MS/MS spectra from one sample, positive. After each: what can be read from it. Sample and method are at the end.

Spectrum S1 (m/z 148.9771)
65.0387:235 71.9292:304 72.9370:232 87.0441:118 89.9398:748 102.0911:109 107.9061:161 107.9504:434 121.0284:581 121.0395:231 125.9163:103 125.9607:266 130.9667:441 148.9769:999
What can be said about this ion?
Reads as inorganic or metal-containing ion. Confidence 0.80. Eluted at 1.4 min.

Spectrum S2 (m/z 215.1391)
55.0545:75[C4H7+] 70.0651:235[C4H8N+] 72.0808:699[C4H10N+] 116.0707:999[C5H10NO2+ (loss of C5H9NO)] 215.1390:115[C10H19N2O3+ precursor]
Annotation?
Likely Valylproline, CC(C)C(N)C(=O)N1CCCC1C(=O)O or a close isomer (C10H18N2O3, [M+H]+). Likely class: Carboxylic acids and derivatives. Confidence 0.77. Eluted at 1.4 min.
Ranked candidates for C10H18N2O3 [M+H]+: Valylproline, CC(C)C(N)C(=O)N1CCCC1C(=O)O, p=77%; not listed, p=23%

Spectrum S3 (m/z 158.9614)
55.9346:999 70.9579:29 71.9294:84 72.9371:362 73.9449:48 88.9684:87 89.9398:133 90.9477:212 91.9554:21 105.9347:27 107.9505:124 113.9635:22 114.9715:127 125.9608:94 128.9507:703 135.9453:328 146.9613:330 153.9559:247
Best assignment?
Reads as inorganic or metal-containing ion. Confidence 0.80. Eluted at 1.4 min.

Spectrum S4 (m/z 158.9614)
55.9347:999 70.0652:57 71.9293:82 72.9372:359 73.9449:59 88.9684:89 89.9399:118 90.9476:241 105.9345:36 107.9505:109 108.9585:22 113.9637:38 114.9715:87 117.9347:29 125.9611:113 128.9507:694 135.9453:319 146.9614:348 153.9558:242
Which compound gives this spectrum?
Reads as inorganic or metal-containing ion. Confidence 0.80. Eluted at 1.3 min.

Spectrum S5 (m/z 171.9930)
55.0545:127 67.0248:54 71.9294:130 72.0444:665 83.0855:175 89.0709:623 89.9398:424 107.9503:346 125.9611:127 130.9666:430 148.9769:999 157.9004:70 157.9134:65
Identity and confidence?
Reads as inorganic or metal-containing ion. Confidence 0.80. Eluted at 1.3 min.

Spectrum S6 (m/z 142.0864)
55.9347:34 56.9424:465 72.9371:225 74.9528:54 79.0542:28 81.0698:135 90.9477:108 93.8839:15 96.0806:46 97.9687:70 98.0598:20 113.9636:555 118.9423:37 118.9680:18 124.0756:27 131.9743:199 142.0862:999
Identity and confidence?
Ion formula probably C7H12NO2+. Much of the strong signal is not assigned to this ion. Eluted at 1.4 min.

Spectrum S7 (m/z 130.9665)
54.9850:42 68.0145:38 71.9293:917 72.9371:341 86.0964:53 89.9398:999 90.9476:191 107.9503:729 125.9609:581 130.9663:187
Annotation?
Reads as inorganic or metal-containing ion. Confidence 0.80. Eluted at 1.4 min.

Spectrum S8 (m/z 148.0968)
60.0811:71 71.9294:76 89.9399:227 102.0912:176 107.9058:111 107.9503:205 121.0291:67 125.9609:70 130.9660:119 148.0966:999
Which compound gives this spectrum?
Composition C6H14NO3+; not identified further. A better scan would help confirm this. Eluted at 1.3 min.

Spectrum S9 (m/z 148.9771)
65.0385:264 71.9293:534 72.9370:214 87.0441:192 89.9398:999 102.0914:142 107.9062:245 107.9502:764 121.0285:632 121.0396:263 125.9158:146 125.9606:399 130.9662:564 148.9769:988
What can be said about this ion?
Reads as inorganic or metal-containing ion. Confidence 0.80. Eluted at 1.3 min.

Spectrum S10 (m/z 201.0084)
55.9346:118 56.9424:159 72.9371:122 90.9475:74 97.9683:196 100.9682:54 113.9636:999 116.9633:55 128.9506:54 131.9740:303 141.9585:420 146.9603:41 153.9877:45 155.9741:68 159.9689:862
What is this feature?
Reads as inorganic or metal-containing ion. Confidence 0.80. Eluted at 1.4 min.

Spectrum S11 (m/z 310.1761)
70.0651:999[C4H8N+] 98.0600:176[C5H8NO+] 116.0708:140[C5H10NO2+] 126.0549:108[C6H8NO2+] 195.1125:85[C10H15N2O2+] 205.9406:28 213.1233:379[C10H17N2O3+ (loss of C5H7NO)] 213.2645:31 310.1756:311[C15H24N3O4+ precursor]
Best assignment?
Likely Pro-Pro-Pro, O=C(O)C1CCCN1C(=O)C1CCCN1C(=O)C1CCCN1 or a close isomer (C15H23N3O4, [M+H]+). Likely class: Polypeptides. Confidence 0.79. Eluted at 1.4 min.
Ranked candidates for C15H23N3O4 [M+H]+: Pro-Pro-Pro, O=C(O)C1CCCN1C(=O)C1CCCN1C(=O)C1CCCN1, p=79%; not listed, p=21%

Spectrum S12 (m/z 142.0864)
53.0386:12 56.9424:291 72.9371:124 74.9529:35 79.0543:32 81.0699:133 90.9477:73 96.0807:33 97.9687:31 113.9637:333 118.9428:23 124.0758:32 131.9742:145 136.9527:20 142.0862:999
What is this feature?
Ion formula probably C7H12NO2+. A better scan would help confirm this. Eluted at 1.4 min.

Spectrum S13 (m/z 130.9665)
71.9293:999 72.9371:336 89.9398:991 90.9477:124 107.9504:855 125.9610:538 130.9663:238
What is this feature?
Reads as inorganic or metal-containing ion. Confidence 0.80. Eluted at 1.4 min.

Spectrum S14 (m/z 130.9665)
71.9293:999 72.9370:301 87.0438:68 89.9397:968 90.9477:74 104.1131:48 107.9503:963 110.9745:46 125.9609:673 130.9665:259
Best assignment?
Reads as inorganic or metal-containing ion. Confidence 0.80. Eluted at 1.3 min.

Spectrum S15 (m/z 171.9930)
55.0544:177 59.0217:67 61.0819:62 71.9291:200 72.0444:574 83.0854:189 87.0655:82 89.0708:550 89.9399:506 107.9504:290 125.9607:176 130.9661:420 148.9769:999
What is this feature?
Reads as inorganic or metal-containing ion. Confidence 0.80. Eluted at 1.4 min.

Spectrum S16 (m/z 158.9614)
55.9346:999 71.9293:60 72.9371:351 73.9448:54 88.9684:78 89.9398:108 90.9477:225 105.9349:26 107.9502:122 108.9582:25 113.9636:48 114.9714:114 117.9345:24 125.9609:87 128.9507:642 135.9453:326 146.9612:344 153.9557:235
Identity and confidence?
Reads as inorganic or metal-containing ion. Confidence 0.80. Eluted at 1.3 min.

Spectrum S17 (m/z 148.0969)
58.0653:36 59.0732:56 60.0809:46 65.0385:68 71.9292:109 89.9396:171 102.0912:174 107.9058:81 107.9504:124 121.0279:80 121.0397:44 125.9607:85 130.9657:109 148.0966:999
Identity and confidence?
Composition C6H14NO3+; not identified further. A better scan would help confirm this. Eluted at 1.4 min.

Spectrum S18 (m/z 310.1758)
61.9870:29 70.0651:999[C4H8N+] 98.0598:117[C5H8NO+] 116.0706:198[C5H10NO2+] 126.0550:116[C6H8NO2+] 128.8906:33 167.1177:35 169.1919:34 195.1118:78[C10H15N2O2+] 213.1237:431[C10H17N2O3+ (loss of C5H7NO)] 215.0562:34 274.0914:43 310.1757:402[C15H24N3O4+ precursor]
What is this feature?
Likely Pro-Pro-Pro, O=C(O)C1CCCN1C(=O)C1CCCN1C(=O)C1CCCN1 or a close isomer (C15H23N3O4, [M+H]+). Likely class: Polypeptides. Confidence 0.79. Eluted at 1.4 min.
Ranked candidates for C15H23N3O4 [M+H]+: Pro-Pro-Pro, O=C(O)C1CCCN1C(=O)C1CCCN1C(=O)C1CCCN1, p=79%; not listed, p=21%

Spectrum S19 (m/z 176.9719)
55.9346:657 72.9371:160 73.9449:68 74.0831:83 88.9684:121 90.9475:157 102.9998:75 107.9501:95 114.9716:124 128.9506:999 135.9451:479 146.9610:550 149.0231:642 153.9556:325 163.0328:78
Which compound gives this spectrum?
Reads as inorganic or metal-containing ion. Confidence 0.80. Eluted at 1.4 min.

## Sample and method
Organism or sample type: Homo sapiens
Mass spectrometer: Q Exactive
Clinical group: cystic fibrosis
Dataset: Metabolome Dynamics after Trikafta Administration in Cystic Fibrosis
